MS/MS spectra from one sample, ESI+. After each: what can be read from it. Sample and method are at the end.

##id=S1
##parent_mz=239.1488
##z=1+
89.059(100) "C4H9O2+",
107.070(8) "C4H11O3+",
119.034(7) "C4H7O4+",
133.085(61) "C6H13O3+",
151.095(7) "C6H15O4+",
159.064(18) "C7H11O4+",
161.069(4),
161.096(4),
177.113(8),
179.105(8),
193.098(8),
193.122(4),
195.077(4),
195.122(4),
203.082(6),
211.074(6),
211.109(5),
221.056(5),
221.091(45),
221.117(4),
221.132(4),
222.076(3)
Result: Tentatively pentaethylene glycol, OCCOCCOCCOCCOCCO or a related isomer (C10H22O6, [M+H]+). (p = 0.58). Eluted at 0.9 min.
Candidates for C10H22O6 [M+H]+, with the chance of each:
- pentaethylene glycol, OCCOCCOCCOCCOCCO, p=0.43
- none of these, p=0.57

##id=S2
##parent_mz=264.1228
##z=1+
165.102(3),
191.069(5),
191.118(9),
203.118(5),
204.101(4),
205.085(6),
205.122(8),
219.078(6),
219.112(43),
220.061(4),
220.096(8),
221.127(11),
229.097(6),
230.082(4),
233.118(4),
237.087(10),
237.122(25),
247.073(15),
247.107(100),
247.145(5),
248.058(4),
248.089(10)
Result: Reads as calcium adduct ion (CaC8H22N3O4+). (p = 0.60). Eluted at 1.3 min.

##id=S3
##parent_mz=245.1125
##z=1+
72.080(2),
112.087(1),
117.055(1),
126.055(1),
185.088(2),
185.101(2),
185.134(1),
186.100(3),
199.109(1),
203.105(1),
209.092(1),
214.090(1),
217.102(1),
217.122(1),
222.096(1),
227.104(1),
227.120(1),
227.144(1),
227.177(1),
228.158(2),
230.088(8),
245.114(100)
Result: Neutral losses: 2 H2O to 209.092. By mass alone: 112.087 C5H10N3+, 72.080 C4H10N+. Formula: undetermined. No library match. Eluted at 0.6 min.

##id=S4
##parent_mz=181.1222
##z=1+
87.961(3),
91.034(2),
103.920(3),
121.064(6) "C8H9O+",
121.101(7) "C9H13+",
121.865(3),
125.023(3),
125.059(8) "C7H9O2+",
135.043(5),
135.080(14) "C9H11O+",
135.116(6) "C10H15+",
137.059(3) "C8H9O2+",
139.038(3),
139.075(6) "C8H11O2+",
144.095(2),
153.054(8),
153.090(7) "C9H13O2+",
156.198(2),
163.038(6),
163.075(10),
163.111(11) "C11H15O+",
181.121(100) "C11H17O2+ (precursor)"
Result: C11H17O2+; most likely C11H16O2 as [M+H]+. No structure assigned. (p = 0.71). Eluted at 0.4 min.

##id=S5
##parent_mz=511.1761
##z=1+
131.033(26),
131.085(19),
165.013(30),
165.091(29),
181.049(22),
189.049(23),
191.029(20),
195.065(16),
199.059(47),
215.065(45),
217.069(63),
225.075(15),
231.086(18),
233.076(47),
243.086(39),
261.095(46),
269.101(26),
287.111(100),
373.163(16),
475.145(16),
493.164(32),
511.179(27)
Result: Neutral losses: H2O to 493.164. Tentative formulas, best first: C19H31N2O14+ 0.84. If C19H31N2O14+: main product ions: 493.164 C19H29N2O13+, 287.111 C13H19O7+, 269.101 C13H17O6+, 261.095 C11H17O7+, 243.086 C11H15O6+, 233.076 C8H13N2O6+, 231.086 C10H15O6+, 225.075 C11H13O5+, 217.069 C9H13O6+, 215.065 C8H11N2O5+, 199.059 C9H11O5+, 195.065 C10H11O4+, 191.029 C5H7N2O6+, 189.049 C6H9N2O5+, 181.049 C9H9O4+, 165.091 C10H13O2+, 165.013 C3H5N2O6+, 131.085 C10H11+, 131.033 C5H7O4+. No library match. Eluted at 1.3 min.

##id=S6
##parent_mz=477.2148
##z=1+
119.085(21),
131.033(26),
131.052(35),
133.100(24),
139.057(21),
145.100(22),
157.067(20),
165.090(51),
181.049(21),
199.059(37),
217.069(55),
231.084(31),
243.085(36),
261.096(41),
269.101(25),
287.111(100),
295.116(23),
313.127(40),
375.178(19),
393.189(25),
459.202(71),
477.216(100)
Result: Neutral losses: H2O to 459.202. By mass alone: 145.100 C11H13+, 133.100 C10H13+, 131.033 C5H7O4+, 119.085 C9H11+. Tentative formulas, best first: C22H37O9S+ 0.25. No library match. Eluted at 0.9 min.

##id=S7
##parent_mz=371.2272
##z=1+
88.039(5),
88.889(5),
89.059(100) "C4H9O2+",
107.069(8) "C4H11O3+",
133.085(86) "C6H13O3+",
152.070(6),
177.110(13) "C8H17O4+",
186.124(5),
239.149(5) "C10H23O6+",
246.073(5),
259.850(5),
289.086(5),
307.089(15),
307.125(6),
311.121(8),
312.080(12),
325.102(16),
325.181(5),
335.086(11),
339.114(7),
353.095(32),
353.135(21)
Result: Tentatively Octaethylene glycol, OCCOCCOCCOCCOCCOCCOCCOCCO (C16H34O9, [M+H]+). (p = 0.57). Eluted at 0.8 min.
Candidates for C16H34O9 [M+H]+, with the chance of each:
- Octaethylene glycol, OCCOCCOCCOCCOCCOCCOCCOCCO, p=0.57
- none of these, p=0.43

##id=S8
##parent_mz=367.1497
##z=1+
144.080(5) "C10H10N+",
156.080(5) "C11H10N+",
188.070(6) "C11H10NO2+",
202.084(6),
229.097(12) "C13H13N2O2+",
230.080(24) "C13H12NO3+",
247.107(11) "C13H15N2O3+",
258.112(6) "C15H16NO3+",
260.090(4) "C14H14NO4+",
276.122(5) "C15H18NO4+",
277.117(5) "C14H17N2O4+",
303.095(7) "C15H15N2O5+",
307.091(5) "C14H15N2O6+",
321.107(16) "C15H17N2O6+",
331.092(9),
331.128(5) "C17H19N2O5+",
332.112(12) "C17H18NO6+",
349.101(31),
349.138(14) "C17H21N2O6+",
350.084(5),
350.123(10) "C17H20NO7+",
367.149(100) "C17H23N2O7+ (precursor)"
Result: Composition C17H23N2O7+; not identified further. (p = 1.00). Eluted at 1.2 min.

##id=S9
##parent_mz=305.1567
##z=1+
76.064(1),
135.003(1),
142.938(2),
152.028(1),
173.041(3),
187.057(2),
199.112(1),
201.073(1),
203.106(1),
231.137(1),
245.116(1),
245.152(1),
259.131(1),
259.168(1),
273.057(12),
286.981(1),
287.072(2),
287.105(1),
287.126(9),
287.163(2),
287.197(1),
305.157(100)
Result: Composition C12H26NaO7+; not identified further. This ion alone may not settle the call. Eluted at 0.6 min.

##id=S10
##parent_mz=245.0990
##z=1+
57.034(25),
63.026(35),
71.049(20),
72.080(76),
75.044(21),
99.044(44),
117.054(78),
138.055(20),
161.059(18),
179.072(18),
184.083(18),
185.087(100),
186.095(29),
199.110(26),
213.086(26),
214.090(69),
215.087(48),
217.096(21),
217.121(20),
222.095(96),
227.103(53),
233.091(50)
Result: Neutral losses: CH2O to 215.087. By mass alone: 138.055 C7H8NO2+, 117.054 C5H9O3+, 75.044 C3H7O2+, 72.080 C4H10N+, 71.049 C4H7O+, 57.034 C3H5O+. Formula: undetermined. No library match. Eluted at 0.8 min.

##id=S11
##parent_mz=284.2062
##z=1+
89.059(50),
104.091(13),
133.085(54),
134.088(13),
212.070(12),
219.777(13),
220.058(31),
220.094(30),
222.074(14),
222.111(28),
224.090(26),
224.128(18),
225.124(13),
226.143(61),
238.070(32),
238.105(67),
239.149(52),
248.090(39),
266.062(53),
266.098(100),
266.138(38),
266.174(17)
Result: Tentative composition C12H30NO6+. Eluted at 1.3 min.

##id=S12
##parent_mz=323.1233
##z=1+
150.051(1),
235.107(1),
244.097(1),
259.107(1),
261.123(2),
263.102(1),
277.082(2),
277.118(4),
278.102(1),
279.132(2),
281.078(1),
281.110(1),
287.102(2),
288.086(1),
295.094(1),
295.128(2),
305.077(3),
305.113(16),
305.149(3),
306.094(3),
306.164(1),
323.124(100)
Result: Composition C15H19N2O6+; not identified further. Eluted at 1.1 min.

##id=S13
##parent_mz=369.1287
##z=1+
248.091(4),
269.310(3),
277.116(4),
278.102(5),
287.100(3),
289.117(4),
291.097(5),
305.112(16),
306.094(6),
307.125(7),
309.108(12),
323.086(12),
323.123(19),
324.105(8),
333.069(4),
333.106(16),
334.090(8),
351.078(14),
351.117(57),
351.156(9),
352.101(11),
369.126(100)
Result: Neutral losses: H2O to 351.117, 2 H2O to 333.106, CH2O2 to 323.123, CH2O2 + H2O to 305.112. Tentative formulas, best first: C16H21N2O8+ 0.93. The first would be C16H20N2O8 as [M+H]+. If C16H21N2O8+: peaks explained: 352.101 C16H18NO8+, 351.117 C16H19N2O7+, 334.090 C16H16NO7+, 333.106 C16H17N2O6+, 323.123 C15H19N2O6+, 323.086 C14H15N2O7+, 305.112 C15H17N2O5+, 289.117 C15H17N2O4+, 248.091 C13H14NO4+. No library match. Eluted at 1.1 min.

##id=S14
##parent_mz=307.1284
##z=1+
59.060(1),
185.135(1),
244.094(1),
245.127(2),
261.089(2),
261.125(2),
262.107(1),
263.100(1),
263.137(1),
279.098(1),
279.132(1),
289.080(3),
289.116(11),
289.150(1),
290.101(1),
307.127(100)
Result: Composition C15H19N2O5+; not identified further. Eluted at 1.3 min.

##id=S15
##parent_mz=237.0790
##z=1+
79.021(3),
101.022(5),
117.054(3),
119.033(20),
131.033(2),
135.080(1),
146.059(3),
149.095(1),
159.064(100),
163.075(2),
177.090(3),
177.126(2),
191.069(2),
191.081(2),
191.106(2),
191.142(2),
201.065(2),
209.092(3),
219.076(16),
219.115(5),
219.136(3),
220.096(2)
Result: Tentative formulas, best first: C9H17O5S+ 0.58. The first would be C9H16O5S as [M+H]+. If C9H17O5S+: peaks explained: 159.064 C7H11O4+, 119.033 C4H7O4+, 101.022 C4H5O3+. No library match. Eluted at 1.0 min.

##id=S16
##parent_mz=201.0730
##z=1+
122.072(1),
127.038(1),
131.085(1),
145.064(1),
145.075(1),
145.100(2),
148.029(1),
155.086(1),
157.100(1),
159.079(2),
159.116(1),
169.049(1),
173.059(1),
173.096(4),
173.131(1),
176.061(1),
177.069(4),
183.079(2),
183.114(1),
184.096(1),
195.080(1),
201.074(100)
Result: Formula: undetermined. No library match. Eluted at 0.9 min.

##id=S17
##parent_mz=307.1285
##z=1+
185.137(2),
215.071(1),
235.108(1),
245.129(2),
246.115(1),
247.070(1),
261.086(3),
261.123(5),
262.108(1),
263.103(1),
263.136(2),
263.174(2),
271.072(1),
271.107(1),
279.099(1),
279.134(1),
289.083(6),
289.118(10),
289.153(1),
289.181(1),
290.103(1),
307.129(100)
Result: Neutral losses: CH2O2 to 261.123, C2H6O to 261.086. Formula: undetermined. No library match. Eluted at 1.0 min.

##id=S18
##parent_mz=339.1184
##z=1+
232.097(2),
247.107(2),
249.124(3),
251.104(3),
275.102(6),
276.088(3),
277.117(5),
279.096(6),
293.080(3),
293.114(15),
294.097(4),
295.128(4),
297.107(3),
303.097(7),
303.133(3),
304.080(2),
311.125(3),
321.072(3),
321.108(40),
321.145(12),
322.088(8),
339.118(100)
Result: C15H19N2O7+; most likely C15H18N2O7 as [M+H]+. No structure assigned. Eluted at 1.3 min.

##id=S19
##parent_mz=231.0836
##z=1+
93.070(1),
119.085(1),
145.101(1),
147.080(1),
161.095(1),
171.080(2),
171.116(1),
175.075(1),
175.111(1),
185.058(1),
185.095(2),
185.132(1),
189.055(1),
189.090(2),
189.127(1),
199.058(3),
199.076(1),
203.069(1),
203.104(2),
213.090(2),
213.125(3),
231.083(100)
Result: Tentative composition C8H16NaO6+. This ion alone may not settle the call. Eluted at 1.0 min.

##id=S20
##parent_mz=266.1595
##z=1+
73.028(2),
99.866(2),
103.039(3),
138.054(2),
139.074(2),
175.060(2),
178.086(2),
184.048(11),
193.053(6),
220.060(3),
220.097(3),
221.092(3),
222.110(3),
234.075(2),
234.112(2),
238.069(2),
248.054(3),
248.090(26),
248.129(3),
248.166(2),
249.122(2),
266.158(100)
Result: Tentative composition C11H24NO6+. The call may need more than this one scan. Eluted at 0.8 min.

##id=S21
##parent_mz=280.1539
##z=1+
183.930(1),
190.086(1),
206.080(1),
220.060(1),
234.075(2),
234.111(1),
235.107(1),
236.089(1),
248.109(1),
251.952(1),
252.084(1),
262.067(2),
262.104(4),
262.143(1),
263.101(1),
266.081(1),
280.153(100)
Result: Tentative composition C15H22NO4+. This scan alone may not settle the call. Eluted at 1.1 min.

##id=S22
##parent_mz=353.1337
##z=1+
246.076(2) "C13H12NO4+",
263.100(3),
289.078(3),
289.120(5),
290.101(3) "C15H16NO5+",
291.096(2) "C14H15N2O5+",
291.132(2) "C15H19N2O4+",
293.110(3),
307.091(8) "C14H15N2O6+",
307.127(10) "C15H19N2O5+",
309.106(4) "C14H17N2O6+",
309.142(2) "C15H21N2O5+",
311.122(3) "C14H19N2O6+",
317.072(2),
317.111(7),
325.139(2),
335.084(14),
335.121(31) "C16H19N2O6+",
335.159(4),
336.069(3),
336.100(5),
353.132(100) "C16H21N2O7+ (precursor)"
Result: Tentative composition C16H21N2O7+. This scan alone may not settle the call. (p = 0.83). Eluted at 1.2 min.

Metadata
Source given for the study: environmental samples
Acquired on: LTQ Orbitrap Elite
Material: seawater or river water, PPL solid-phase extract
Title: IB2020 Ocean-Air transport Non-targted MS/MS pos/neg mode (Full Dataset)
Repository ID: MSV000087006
